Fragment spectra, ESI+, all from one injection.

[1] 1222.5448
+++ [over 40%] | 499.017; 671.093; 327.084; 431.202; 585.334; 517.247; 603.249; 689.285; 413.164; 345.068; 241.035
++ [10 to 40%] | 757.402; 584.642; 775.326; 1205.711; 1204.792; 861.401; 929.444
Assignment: Tentative composition C56H88NO28+. Another ion of the same compound would help confirm this. Confidence 0.55. RT = 291 s.
Peaks:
- 757.402: C31H65O20+
- 517.247: C21H41O14+
- 499.017: C15H15O19+
- 413.164: C16H29O12+
- 327.084: C18H15O6+

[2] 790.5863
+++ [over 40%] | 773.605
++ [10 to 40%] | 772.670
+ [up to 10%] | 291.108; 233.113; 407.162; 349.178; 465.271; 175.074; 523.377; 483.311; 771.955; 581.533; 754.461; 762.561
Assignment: Composition C39H84NO14+; not identified further. A better scan would help confirm this. Much of the strong signal is not assigned to this ion. RT = 294 s

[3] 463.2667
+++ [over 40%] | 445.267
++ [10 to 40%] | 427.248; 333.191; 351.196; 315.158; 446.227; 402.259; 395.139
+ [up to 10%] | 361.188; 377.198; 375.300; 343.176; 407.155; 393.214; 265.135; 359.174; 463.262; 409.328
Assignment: Tentative composition C26H39O7+. A better scan would help confirm this. Much of the strong signal is not assigned to this ion. RT = 297 s

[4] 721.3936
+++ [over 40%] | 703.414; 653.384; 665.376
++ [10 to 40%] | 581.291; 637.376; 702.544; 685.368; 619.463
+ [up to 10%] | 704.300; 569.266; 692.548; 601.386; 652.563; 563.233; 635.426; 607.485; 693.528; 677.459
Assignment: Tentative composition C43H53N4O6+. A better scan would help confirm this. RT = 298 s

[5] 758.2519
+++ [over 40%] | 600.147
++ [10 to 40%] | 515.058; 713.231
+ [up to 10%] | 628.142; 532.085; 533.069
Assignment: Losses from the precursor: CH3NO to 713.231. Candidate ion formulas, none certain: C39H40N3O13+ (100% of fragment height). RT = 298 s

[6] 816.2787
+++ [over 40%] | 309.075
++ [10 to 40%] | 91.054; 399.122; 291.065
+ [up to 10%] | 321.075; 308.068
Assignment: Tentative composition C50H42NO10+. Confidence 0.67. RT = 301 s.
Ranked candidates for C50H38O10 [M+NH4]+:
- O=C(Cc1ccccc1)Oc1c(OC(=O)Cc2ccccc2)c(-c2ccc(O)cc2)c(OC(=O)Cc2ccccc2)c(OC(=O)Cc2ccccc2)c1-c1ccc(O)cc1: 45%
- not listed: 55%
Peaks:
- 399.122: C25H19O5+
- 321.075: C19H13O5+
- 309.075: C18H13O5+
- 291.065: C18H11O4+
- 91.054: C7H7+

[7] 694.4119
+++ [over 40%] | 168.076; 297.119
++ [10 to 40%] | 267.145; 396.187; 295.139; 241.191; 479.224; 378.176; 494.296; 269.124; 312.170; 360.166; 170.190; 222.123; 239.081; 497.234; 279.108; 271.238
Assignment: Tentative composition C33H56N7O9+. Confidence 0.51. RT = 302 s.
Peaks:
- 497.234: C21H33N6O8+
- 494.296: C24H40N5O6+
- 396.187: C17H26N5O6+
- 378.176: C17H24N5O5+
- 360.166: C17H22N5O4+
- 312.170: C18H22N3O2+
- 297.119: C12H17N4O5+
- 295.139: C13H19N4O4+
- 279.108: C12H15N4O4+
- 271.238: C15H31N2O2+
- 269.124: C11H17N4O4+
- 267.145: C12H19N4O3+
- 241.191: C13H25N2O2+
- 239.081: C14H11N2O2+
- 222.123: C11H16N3O2+
- 170.190: C11H24N+
- 168.076: C7H10N3O2+

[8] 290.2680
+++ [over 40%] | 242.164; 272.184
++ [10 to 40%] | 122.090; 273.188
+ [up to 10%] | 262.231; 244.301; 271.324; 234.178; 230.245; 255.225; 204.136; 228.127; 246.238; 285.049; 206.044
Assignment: Tentative composition C16H36NO3+. A better scan would help confirm this. Much of the strong signal is not assigned to this ion. RT = 304 s

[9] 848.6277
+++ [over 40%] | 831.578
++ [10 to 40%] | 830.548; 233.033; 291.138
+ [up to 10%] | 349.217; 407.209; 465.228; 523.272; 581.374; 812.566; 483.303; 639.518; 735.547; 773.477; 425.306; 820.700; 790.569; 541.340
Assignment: Composition C42H90NO15+; not identified further. A better scan would help confirm this. Much of the strong signal is not assigned to this ion. RT = 312 s

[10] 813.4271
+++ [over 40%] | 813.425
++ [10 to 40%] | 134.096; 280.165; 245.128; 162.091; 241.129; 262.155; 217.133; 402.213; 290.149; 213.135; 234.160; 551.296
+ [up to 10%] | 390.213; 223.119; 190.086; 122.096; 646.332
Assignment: Tentative composition C43H57N8O8+. Confidence 0.54. RT = 312 s.
Peaks:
- 813.425: C43H57N8O8+ precursor
- 646.332: C34H44N7O6+
- 551.296: C29H39N6O5+
- 402.213: C20H28N5O4+
- 390.213: C19H28N5O4+
- 290.149: C15H20N3O3+
- 280.165: C14H22N3O3+
- 262.155: C14H20N3O2+
- 245.128: C14H17N2O2+
- 241.129: C10H17N4O3+
- 234.160: C13H20N3O+
- 223.119: C10H15N4O2+
- 217.133: C13H17N2O+
- 213.135: C9H17N4O2+
- 190.086: C11H12NO2+
- 162.091: C10H12NO+
- 134.096: C9H12N+
- 122.096: C8H12N+

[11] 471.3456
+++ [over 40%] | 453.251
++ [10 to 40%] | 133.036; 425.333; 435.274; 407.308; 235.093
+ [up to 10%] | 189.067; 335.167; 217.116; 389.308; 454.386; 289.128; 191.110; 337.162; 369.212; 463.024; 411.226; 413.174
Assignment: Tentative composition C30H47O4+. A better scan would help confirm this. Much of the strong signal is not assigned to this ion. RT = 314 s

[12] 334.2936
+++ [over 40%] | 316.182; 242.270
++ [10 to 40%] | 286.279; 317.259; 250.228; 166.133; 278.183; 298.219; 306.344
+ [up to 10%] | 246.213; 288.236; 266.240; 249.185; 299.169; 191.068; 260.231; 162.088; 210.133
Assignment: Tentative composition C18H40NO4+. A better scan would help confirm this. RT = 319 s

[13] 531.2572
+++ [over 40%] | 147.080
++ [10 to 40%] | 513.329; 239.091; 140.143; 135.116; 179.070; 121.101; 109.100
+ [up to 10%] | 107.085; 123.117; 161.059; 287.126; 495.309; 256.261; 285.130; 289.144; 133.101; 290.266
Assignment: By mass alone: 140.143 C9H18N+, 135.116 C10H15+, 133.101 C10H13+, 123.117 C9H15+, 121.101 C9H13+, 109.100 C8H13+, 107.085 C8H11+. RT = 319 s

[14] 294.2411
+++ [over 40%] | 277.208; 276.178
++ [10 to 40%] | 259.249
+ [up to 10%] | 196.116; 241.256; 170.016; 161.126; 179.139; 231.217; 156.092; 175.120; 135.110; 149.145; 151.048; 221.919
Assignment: Composition C18H32NO2+; not identified further. A better scan would help confirm this. Much of the strong signal is not assigned to this ion. RT = 320 s

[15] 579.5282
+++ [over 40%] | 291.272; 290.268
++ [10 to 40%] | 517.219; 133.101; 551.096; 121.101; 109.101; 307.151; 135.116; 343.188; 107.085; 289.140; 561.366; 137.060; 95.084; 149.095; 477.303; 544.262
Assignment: Possibly a dimer of the ion at 290.268. By mass alone: 149.095 C10H13O+, 135.116 C10H15+, 133.101 C10H13+, 121.101 C9H13+, 109.101 C8H13+, 107.085 C8H11+. RT = 321 s

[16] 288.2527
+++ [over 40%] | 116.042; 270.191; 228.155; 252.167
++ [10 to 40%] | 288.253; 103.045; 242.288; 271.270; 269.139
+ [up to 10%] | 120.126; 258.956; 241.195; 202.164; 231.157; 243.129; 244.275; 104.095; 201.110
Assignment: Tentative composition C16H34NO3+. Much of the strong signal is not assigned to this ion. RT = 326 s

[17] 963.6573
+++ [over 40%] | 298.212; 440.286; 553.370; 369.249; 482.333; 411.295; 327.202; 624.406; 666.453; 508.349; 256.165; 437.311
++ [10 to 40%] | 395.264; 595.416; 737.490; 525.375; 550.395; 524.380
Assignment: C48H87N10O10+; most likely C24H43N5O5 as [2M+H]+. No structure assigned. Another ion of the same compound would help confirm this. Confidence 0.70. RT = 329 s.
Peaks:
- 298.212: C15H28N3O3+
- 256.165: C12H22N3O3+

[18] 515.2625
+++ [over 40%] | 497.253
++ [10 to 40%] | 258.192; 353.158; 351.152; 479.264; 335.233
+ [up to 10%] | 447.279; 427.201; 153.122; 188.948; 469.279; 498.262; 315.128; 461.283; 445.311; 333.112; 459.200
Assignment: Tentatively Lucidenic acid D, CC(=O)OC1C(=O)C2=C(C(=O)CC3C(C)(C)C(=O)CCC23C)C2(C)C(=O)CC(C(C)CCC(=O)O)C12C (C29H38O8, [M+H]+). Confidence 0.68. RT = 334 s.
Ranked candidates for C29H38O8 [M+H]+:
- Lucidenic acid D, CC(=O)OC1C(=O)C2=C(C(=O)CC3C(C)(C)C(=O)CCC23C)C2(C)C(=O)CC(C(C)CCC(=O)O)C12C: 68%
- not listed: 32%
Peaks:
- 497.253: C29H37O7+ loss of H2O
- 353.158: C18H25O7+

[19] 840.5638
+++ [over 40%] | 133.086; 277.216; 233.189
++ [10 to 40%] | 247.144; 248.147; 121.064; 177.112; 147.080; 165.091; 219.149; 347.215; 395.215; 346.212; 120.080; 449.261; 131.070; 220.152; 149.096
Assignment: C42H82NO15+; most likely C42H78O15 as [M+NH4]+. No structure assigned. A better scan would help confirm this. Confidence 0.83. RT = 336 s.
Ranked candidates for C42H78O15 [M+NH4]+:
- Triton X-100.14, CC(C)(C)CC(C)(C)c1ccc(OCCOCCOCCOCCOCCOCCOCCOCCOCCOCCOCCOCCOCCOCCO)cc1: 36%
- CCCCCCCCc1ccc(OCCOCCOCCOCCOCCOCCOCCOCCOCCOCCOCCOCCOCCOCCO)cc1: 12%
- not listed: 52%
Peaks:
- 346.212: C21H30O4+•
- 277.216: C18H29O2+
- 233.189: C16H25O+
- 177.112: C8H17O4+
- 165.091: C10H13O2+
- 149.096: C10H13O+
- 147.080: C10H11O+
- 133.086: C6H13O3+
- 131.070: C6H11O3+
- 121.064: C8H9O+

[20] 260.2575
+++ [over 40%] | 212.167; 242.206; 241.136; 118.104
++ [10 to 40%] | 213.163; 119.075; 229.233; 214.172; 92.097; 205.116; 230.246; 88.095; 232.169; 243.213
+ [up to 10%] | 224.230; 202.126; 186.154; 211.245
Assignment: Tentative composition C15H34NO2+. Much of the strong signal is not assigned to this ion. RT = 341 s

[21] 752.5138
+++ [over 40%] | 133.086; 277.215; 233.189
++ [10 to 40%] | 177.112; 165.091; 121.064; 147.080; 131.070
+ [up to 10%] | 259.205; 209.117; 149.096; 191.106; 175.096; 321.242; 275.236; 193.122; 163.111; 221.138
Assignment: Tentatively CC(C)(C)CC(C)(C)c1ccc(OCCOCCOCCOCCOCCOCCOCCOCCOCCOCCOCCOCCO)cc1 or a related isomer (C38H70O13, [M+NH4]+). Confidence 0.51. RT = 342 s.
Ranked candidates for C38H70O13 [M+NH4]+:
- CC(C)(C)CC(C)(C)c1ccc(OCCOCCOCCOCCOCCOCCOCCOCCOCCOCCOCCOCCO)cc1: 42%
- CCCCCCCCc1ccc(OCCOCCOCCOCCOCCOCCOCCOCCOCCOCCOCCOCCO)cc1: 17%
- not listed: 41%
Peaks:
- 321.242: C20H33O3+
- 277.215: C18H29O2+
- 275.236: C19H31O+
- 259.205: C18H27O+
- 233.189: C16H25O+
- 209.117: C12H17O3+
- 191.106: C12H15O2+
- 177.112: C8H17O4+
- 175.096: C8H15O4+
- 165.091: C10H13O2+
- 149.096: C10H13O+
- 147.080: C10H11O+
- 133.086: C6H13O3+
- 131.070: C6H11O3+
- 121.064: C8H9O+

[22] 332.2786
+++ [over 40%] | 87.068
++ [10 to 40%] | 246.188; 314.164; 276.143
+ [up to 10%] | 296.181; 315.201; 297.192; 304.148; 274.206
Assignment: Tentative composition C18H38NO4+. A better scan would help confirm this. Confidence 0.69. RT = 350 s.
Ranked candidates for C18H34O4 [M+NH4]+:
- Dibutyl sebacate, CCCCOC(=O)CCCCCCCCC(=O)OCCCC: 21%
- not listed: 79%

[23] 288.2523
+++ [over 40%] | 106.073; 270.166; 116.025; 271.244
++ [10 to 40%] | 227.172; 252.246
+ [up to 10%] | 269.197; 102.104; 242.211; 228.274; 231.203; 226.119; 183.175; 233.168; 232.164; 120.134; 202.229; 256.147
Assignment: Tentative composition C16H34NO3+. Much of the strong signal is not assigned to this ion. RT = 355 s

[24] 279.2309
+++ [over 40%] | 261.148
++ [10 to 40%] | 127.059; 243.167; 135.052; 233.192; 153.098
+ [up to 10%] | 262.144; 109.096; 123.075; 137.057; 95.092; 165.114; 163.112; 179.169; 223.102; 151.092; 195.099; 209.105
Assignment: Composition C18H31O2+; not identified further. A better scan would help confirm this. Much of the strong signal is not assigned to this ion. RT = 355 s

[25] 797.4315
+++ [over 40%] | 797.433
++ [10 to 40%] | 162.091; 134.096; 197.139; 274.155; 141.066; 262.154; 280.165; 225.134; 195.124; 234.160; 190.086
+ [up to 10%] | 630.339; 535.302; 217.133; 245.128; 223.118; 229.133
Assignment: By mass alone: 141.066 C6H9N2O2+, 134.096 C9H12N+. RT = 357 s

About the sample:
Source given for the study: soil microbial community
Acquired on: LTQ Orbitrap Velos Pro
Study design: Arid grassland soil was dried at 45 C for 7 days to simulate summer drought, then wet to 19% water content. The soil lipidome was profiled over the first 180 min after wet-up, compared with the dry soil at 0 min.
Material: arid grassland soil
Method: LC-MS/MS positive mode, reversed-phase lipidomics
Treatment: dry soil, no rewetting
Time: 0 min after wet-up
Title: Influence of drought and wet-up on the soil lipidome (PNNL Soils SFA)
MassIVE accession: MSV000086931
